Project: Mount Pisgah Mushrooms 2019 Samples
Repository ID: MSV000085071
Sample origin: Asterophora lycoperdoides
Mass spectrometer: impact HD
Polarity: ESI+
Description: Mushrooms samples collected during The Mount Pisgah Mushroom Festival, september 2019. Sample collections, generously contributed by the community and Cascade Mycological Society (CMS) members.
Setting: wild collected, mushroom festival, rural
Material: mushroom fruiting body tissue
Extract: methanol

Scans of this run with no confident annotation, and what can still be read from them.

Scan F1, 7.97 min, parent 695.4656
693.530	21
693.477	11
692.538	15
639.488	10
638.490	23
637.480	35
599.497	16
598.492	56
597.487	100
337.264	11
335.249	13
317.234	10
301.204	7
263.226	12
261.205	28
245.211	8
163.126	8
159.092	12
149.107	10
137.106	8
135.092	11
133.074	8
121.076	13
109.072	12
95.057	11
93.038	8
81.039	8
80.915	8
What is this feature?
Lipid PA 34:2 (C37H69O8P, [M+Na]+); chains and positions are not fixed. This scan alone may not settle the call. (p = 0.90).
Peaks:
  245.211 C14H29O3+
  261.205 C14H29O4+
  597.487 C37H66NaO4+ (H3PO4 lost)
  598.492 C37H67NaO4+•

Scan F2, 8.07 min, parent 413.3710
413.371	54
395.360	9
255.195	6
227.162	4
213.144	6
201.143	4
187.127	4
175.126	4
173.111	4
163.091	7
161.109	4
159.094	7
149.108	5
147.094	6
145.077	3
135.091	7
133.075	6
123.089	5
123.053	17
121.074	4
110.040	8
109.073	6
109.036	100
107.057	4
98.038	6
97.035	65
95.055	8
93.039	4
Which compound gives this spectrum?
Fragments with one fitting formula: 135.091 C8H11N2+, 133.075 C8H9N2+.

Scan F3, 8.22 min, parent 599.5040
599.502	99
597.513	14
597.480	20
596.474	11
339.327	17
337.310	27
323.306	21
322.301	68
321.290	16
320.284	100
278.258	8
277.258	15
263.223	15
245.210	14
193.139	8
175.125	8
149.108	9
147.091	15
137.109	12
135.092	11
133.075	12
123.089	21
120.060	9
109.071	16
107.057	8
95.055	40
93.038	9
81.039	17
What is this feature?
Fragments with one fitting formula: 147.091 C9H11N2+, 135.092 C8H11N2+.

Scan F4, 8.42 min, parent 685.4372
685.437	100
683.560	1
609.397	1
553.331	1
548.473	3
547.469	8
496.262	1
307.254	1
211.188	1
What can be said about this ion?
Tentative composition C42H63NaO4P+. Another ion of the same compound would help confirm this.

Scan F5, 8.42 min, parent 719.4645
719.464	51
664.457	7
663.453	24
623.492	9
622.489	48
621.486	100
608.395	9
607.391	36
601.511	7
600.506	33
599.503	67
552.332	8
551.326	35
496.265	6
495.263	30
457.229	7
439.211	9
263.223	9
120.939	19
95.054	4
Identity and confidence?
Tentative composition C39H69NaO8P+. (p = 0.51).
Peaks:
  263.223 C14H31O4+
  599.503 C37H68NaO4+ (C2HO4P lost)
  621.486 C39H66NaO4+ (H3PO4 lost)
  719.464 C39H69NaO8P+ precursor

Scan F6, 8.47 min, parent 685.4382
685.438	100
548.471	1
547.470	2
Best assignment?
Tentative composition C42H63NaO4P+. Another ion of the same compound would help confirm this.

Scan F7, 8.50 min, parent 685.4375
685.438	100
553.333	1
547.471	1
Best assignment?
Tentative composition C42H63NaO4P+. Another ion of the same compound would help confirm this.

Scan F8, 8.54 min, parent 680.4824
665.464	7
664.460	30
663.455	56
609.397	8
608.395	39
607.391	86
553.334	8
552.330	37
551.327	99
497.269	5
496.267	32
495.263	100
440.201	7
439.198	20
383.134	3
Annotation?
Likely Tris(2,4-di-tert-butylphenyl)phosphate, CC(C)(C)c1ccc(OP(=O)(Oc2ccc(C(C)(C)C)cc2C(C)(C)C)Oc2ccc(C(C)(C)C)cc2C(C)(C)C)c(C(C)(C)C)c1 (C42H63O4P, [M+NH4]+). Class: Organic phosphoric acids and derivatives. (p = 0.80).
Structure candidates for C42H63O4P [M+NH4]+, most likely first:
  Tris(2,4-di-tert-butylphenyl)phosphate, CC(C)(C)c1ccc(OP(=O)(Oc2ccc(C(C)(C)C)cc2C(C)(C)C)Oc2ccc(C(C)(C)C)cc2C(C)(C)C)c(C(C)(C)C)c1 0.80
  not listed 0.20
Peaks:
  495.263 C30H40O4P+ (C12H27N lost)
  551.327 C34H48O4P+ (C8H19N lost)
  607.391 C38H56O4P+ (C4H11N lost)
  663.455 C42H64O4P+ (NH3 lost)
  664.460 C42H65O4P+•

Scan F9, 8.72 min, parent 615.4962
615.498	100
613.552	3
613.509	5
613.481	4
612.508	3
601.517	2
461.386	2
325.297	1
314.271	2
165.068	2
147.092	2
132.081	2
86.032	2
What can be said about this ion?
Fragments with one fitting formula: 147.092 C9H11N2+, 132.081 C9H10N+.

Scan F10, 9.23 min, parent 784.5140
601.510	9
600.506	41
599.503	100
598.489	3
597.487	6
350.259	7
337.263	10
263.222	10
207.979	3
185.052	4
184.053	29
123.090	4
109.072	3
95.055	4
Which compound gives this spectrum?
Probably PS 34:1, C40H76NO10P, as [M+Na]+. Another ion of the same compound would help confirm this. (p = 0.76).
Peaks:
  263.222 C14H31O4+

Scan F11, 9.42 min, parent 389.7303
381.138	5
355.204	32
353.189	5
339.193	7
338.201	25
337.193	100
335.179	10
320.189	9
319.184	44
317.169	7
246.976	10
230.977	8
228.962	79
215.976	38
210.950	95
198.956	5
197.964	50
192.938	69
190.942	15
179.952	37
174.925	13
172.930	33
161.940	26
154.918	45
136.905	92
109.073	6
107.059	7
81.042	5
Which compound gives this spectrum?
Reads as inorganic or metal-containing ion. (p = 0.80)

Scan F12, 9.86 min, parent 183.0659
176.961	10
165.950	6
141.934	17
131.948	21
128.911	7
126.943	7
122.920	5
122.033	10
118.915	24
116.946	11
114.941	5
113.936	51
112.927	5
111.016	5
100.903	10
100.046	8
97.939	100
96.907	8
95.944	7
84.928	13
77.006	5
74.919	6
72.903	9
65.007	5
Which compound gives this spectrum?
Reads as inorganic or metal-containing ion. (p = 0.80)
